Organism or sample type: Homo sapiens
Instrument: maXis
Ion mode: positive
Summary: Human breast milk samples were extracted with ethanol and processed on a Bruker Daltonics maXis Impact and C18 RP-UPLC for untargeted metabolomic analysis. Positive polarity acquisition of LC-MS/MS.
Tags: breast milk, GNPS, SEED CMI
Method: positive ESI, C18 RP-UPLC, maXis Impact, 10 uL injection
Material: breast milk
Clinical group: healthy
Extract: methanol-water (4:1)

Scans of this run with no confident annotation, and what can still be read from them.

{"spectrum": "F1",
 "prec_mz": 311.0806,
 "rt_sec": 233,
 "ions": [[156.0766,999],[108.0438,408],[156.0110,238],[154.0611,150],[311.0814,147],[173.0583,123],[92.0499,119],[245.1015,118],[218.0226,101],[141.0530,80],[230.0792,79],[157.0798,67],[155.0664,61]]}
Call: Likely Sulfadimethoxine, COc1cc(NS(=O)(=O)c2ccc(N)cc2)nc(OC)n1 (C12H14N4O4S, [M+H]+). Class: Benzene and substituted derivatives.
Candidates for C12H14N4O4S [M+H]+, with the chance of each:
  78% Sulfadimethoxine, COc1cc(NS(=O)(=O)c2ccc(N)cc2)nc(OC)n1
  9% sulphamoprine, COc1cc(OC)nc(NS(=O)(=O)c2ccc(N)cc2)n1
  5% Sulfadoxine, COc1ncnc(NS(=O)(=O)c2ccc(N)cc2)c1OC
  8% not listed
Peak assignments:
  311.0814 C12H15N4O4S+ precursor
  218.0226 C6H8N3O4S+ from *S(=O)(=O)Nc1cc(OC)nc(OC)n1
  173.0583 C9H7N3O+•
  156.0766 C6H10N3O2+ from *Nc1cc(OC)nc(OC)n1
  156.0110 C6H6NO2S+ from *S(=O)(=O)c1ccc(N)cc1
  154.0611 C6H8N3O2+ from *Nc1cc(OC)nc(OC)n1
  108.0438 C6H6NO+
  92.0499 C6H6N+ from *c1ccc(N)cc1

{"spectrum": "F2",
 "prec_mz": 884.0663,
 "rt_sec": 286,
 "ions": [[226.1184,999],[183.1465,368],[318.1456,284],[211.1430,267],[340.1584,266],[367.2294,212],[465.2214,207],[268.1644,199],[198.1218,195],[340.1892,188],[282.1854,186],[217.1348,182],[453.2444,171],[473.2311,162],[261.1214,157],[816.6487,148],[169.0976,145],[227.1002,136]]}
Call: No confident formula. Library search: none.

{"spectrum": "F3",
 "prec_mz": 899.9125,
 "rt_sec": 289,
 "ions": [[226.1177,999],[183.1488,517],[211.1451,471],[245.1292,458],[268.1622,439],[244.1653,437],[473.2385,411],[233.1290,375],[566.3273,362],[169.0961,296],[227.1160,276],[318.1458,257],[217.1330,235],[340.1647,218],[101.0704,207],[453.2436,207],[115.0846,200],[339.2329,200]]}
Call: Small ions: 101.0704 C4H9N2O+. No confident formula. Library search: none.

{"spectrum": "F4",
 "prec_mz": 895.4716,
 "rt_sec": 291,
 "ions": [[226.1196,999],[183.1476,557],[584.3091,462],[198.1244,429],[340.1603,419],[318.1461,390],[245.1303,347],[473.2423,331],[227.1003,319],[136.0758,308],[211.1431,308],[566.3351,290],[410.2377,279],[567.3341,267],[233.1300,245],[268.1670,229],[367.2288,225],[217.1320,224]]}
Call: Small ions: 136.0758 C8H10NO+. Commonly read as 136.0758 (tyrosine immonium), though other structures fit. No confident formula. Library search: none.

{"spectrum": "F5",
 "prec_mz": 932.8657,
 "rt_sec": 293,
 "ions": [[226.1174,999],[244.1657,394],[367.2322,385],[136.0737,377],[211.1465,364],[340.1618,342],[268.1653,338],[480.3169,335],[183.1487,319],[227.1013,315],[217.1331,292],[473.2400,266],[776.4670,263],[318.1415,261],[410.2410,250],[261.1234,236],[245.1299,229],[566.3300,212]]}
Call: Ion formula probably C59H114NO6+. This scan alone may not settle the call. Some main peaks are unassigned, so the spectrum may be mixed.

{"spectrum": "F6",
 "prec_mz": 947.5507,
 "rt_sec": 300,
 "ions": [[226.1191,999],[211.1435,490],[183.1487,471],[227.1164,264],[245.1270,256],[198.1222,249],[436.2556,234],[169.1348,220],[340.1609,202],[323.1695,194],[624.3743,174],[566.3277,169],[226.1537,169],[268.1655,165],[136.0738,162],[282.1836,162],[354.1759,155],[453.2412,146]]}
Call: No confident formula. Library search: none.

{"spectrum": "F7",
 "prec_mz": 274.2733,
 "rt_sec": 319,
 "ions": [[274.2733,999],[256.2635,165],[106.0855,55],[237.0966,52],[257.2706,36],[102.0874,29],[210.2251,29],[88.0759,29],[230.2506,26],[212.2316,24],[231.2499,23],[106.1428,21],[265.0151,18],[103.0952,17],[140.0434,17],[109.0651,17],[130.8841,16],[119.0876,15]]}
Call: Composition C16H36NO2+; not identified further.
Candidates, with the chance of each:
  30% Palmitic acid, CCCCCCCCCCCCCCCC(=O)O as [M+NH4]+
  19% Lauryldiethanolamine, CCCCCCCCCCCCN(CCO)CCO as [M+H]+
  4% Methyl pentadecanoate, CCCCCCCCCCCCCCC(=O)OC as [M+NH4]+
  47% not listed
Peak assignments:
  274.2733 C16H36NO2+ precursor
  256.2635 C16H34NO+ (loss of H2O)
  106.0855 C4H12NO2+
  88.0759 C4H10NO+

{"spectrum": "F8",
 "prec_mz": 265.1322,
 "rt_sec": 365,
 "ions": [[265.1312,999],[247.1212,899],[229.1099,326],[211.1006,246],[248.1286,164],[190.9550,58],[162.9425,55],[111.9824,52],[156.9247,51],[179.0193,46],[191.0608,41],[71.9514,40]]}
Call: Mass differences fit H2O to 247.1212, 3 H2O to 211.1006. No confident formula. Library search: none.

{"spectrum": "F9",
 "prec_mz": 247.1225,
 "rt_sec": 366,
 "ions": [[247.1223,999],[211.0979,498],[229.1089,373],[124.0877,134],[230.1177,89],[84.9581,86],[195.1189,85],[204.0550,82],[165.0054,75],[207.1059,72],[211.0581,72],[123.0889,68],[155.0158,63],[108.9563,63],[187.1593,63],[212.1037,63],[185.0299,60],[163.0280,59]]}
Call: Ion formula probably C17H15N2+. This ion alone may not settle the call.

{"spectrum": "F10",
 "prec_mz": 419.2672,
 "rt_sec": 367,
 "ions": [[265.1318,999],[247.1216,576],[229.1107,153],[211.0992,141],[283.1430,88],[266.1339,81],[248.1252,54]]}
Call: Formula candidates: C20H40N2O5P+ (score 0.09, explains 83%). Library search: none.

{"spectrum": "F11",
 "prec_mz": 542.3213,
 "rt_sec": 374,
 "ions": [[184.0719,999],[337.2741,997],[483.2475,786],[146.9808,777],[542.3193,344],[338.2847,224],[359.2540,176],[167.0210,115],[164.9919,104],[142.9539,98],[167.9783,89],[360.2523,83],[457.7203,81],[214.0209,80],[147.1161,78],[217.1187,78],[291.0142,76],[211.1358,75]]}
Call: Ion formula probably C26H50NNaO7P+. Class: Glycerophospholipids.
Peak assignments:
  542.3193 C26H50NNaO7P+ precursor
  483.2475 C23H41NaO7P+ (loss of C3H9N)
  360.2523 C20H35NNaO3+
  359.2540 C21H36NaO3+
  338.2847 C24H36N+
  337.2741 C21H37O3+
  217.1187 C12H18NaO2+
  167.0210 C7H5NO4+•
  164.9919 C2H7NaO5P+
  147.1161 C11H15+
  146.9808 C2H5NaO4P+

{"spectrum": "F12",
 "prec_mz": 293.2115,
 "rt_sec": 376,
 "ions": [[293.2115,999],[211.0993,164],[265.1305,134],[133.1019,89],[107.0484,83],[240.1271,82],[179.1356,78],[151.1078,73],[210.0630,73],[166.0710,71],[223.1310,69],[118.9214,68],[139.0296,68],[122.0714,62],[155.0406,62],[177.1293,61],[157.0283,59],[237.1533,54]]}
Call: Ion formula probably C18H29O3+. This scan alone may not settle the call.

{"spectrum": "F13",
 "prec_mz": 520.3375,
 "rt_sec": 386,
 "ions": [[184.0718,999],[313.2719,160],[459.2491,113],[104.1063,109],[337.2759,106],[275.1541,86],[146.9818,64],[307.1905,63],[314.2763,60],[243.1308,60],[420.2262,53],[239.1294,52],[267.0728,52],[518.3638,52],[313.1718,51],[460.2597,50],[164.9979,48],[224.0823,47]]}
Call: Ion formula probably C26H51NO7P+.

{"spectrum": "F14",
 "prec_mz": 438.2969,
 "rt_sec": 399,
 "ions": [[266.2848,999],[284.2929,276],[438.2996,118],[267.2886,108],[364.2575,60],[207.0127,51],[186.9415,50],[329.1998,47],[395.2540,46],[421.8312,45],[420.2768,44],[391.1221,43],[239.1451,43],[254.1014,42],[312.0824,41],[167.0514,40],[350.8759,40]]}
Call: Probably LPE O-16:1, C21H44NO6P, as [M+H]+.
Peak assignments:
  438.2996 C21H45NO6P+ precursor
  395.2540 C19H40O6P+ (loss of C2H5N)
  266.2848 C18H36N+

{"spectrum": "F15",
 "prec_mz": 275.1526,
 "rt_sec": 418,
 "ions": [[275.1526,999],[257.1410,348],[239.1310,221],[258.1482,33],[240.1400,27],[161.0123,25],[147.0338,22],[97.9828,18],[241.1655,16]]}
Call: Mass differences fit H2O to 257.1410, 2 H2O to 239.1310. No confident formula. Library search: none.
